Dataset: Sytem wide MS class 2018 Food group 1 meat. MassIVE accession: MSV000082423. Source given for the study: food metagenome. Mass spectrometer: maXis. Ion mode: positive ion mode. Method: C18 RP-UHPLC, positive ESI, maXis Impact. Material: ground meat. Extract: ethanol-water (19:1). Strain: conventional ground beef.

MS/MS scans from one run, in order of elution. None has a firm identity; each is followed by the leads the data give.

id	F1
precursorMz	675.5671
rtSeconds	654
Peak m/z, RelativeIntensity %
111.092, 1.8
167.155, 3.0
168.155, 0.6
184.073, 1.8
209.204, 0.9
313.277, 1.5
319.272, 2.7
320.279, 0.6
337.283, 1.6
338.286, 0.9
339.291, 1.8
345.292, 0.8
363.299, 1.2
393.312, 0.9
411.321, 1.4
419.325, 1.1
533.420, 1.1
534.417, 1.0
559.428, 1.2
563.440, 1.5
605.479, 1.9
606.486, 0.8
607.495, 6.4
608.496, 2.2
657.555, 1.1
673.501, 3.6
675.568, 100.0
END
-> Neutral losses: H2O to 657.555. By mass alone: 111.092 C6H11N2+.

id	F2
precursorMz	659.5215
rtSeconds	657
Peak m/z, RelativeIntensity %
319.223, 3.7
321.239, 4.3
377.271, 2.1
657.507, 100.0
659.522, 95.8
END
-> Ion formula C39H72NaO6+; adduct and structure open.

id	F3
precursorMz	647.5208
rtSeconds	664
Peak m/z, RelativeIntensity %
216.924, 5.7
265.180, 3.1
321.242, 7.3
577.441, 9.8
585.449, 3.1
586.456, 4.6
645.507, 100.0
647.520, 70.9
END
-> Ion formula probably C38H72NaO6+.

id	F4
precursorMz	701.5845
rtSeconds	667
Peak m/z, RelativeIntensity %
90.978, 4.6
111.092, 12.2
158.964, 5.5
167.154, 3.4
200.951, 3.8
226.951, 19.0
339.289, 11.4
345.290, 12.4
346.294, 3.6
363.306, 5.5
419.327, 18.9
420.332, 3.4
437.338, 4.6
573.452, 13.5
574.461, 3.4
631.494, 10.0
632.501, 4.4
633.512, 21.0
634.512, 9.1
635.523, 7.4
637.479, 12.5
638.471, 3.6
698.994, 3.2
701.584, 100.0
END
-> By mass alone: 167.154 C10H19N2+, 111.092 C6H11N2+.

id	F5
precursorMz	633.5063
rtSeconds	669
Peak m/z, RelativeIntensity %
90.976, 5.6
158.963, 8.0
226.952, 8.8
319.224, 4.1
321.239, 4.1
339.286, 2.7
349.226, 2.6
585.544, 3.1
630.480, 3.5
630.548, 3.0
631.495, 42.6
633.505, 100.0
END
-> Reads as inorganic or metal-containing ion. A better scan would help confirm this.

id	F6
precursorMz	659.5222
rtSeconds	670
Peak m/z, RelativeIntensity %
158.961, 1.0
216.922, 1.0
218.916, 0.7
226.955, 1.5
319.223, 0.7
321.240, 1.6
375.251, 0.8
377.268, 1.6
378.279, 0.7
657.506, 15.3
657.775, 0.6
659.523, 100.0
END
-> Ion formula C39H72NaO6+; adduct and structure open.

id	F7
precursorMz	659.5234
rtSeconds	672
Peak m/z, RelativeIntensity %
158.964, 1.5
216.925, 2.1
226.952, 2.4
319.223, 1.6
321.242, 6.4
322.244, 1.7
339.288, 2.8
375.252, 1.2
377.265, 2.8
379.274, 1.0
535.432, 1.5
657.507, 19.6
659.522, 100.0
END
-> Ion formula C39H72NaO6+; adduct and structure open.

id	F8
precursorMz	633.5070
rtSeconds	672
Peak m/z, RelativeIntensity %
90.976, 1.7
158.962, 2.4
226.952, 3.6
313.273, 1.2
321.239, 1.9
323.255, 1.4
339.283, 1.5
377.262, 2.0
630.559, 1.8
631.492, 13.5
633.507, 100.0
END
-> Reads as inorganic or metal-containing ion. A better scan would help confirm this.

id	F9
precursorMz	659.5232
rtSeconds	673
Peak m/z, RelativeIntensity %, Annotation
158.964, 0.5, 
216.919, 0.5, 
319.229, 0.6, 
321.239, 5.2, C18H34NaO3+
322.241, 1.3, 
323.257, 0.9, C20H35O3+
339.285, 0.8, C19H40NaO3+
340.295, 0.6, 
377.269, 2.9, C23H37O4+
378.271, 0.7, 
379.280, 0.9, C21H40NaO4+
535.436, 2.0, C33H59O5+
536.438, 0.6, 
657.508, 7.9, 
659.523, 100.0, precursor
END
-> Ion formula C39H72NaO6+; adduct and structure open.

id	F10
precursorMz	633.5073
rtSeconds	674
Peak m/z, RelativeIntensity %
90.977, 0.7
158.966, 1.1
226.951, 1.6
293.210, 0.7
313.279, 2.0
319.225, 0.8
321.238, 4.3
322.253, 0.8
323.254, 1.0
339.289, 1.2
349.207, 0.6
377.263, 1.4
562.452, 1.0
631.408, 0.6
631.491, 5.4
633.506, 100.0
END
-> Reads as inorganic or metal-containing ion. A better scan would help confirm this.

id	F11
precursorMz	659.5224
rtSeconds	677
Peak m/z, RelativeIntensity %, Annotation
321.241, 6.1, 
322.243, 1.0, 
323.255, 1.1, C18H36NaO3+
339.289, 1.8, C21H39O3+
377.266, 1.9, 
657.509, 4.1, 
659.523, 100.0, precursor
END
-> Ion formula probably C39H72NaO6+.

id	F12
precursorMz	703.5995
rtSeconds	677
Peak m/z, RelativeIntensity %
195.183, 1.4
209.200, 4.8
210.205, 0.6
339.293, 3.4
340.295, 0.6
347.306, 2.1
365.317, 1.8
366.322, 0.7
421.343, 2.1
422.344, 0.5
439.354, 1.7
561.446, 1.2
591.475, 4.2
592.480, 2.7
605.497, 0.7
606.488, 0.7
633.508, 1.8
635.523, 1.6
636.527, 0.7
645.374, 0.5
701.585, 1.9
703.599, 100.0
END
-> Formula candidates: C43H79N2O5+ (73% of fragment height).

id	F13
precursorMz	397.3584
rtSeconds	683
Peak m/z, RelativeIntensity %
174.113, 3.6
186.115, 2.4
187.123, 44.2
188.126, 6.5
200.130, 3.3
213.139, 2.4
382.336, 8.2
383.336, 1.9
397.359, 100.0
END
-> Formula candidates: C27H45N2+ (71% of fragment height). Top candidate: [M+H]+ of C27H44N2. Under C27H45N2+: fragments: 213.139 C14H17N2+, 187.123 C12H15N2+.

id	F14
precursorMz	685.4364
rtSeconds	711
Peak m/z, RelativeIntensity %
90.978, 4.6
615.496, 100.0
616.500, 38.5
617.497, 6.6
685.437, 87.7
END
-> Ion formula probably C42H63NaO4P+. Another ion of the same compound would help confirm this. Some main peaks are unassigned, so the spectrum may be mixed.

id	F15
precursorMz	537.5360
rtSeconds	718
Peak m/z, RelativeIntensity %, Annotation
281.295, 13.0, C18H37N2+
282.279, 100.0, C18H36NO+
283.282, 19.6, 
284.287, 2.3, 
299.306, 18.9, C18H39N2O+
300.308, 4.4, 
537.537, 3.2, precursor
END
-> [M+H]+ of C34H68N2O2; a weak lead is N-[2-(hexadecanoylamino)ethyl]hexadecanamide, CCCCCCCCCCCCCCCC(=O)NCCNC(=O)CCCCCCCCCCCCCCC or something close to it.
Ranked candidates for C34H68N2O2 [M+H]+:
N-[2-(hexadecanoylamino)ethyl]hexadecanamide, CCCCCCCCCCCCCCCC(=O)NCCNC(=O)CCCCCCCCCCCCCCC, p=68%
other, p=32%

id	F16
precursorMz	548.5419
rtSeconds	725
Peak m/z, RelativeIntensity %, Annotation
252.269, 17.2, C17H34N+
264.269, 100.0, C18H34N+
265.273, 20.5, 
282.281, 15.2, 
END
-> Probably Cer 36:1;O2, C36H71NO3, as [M+H-H2O]+.
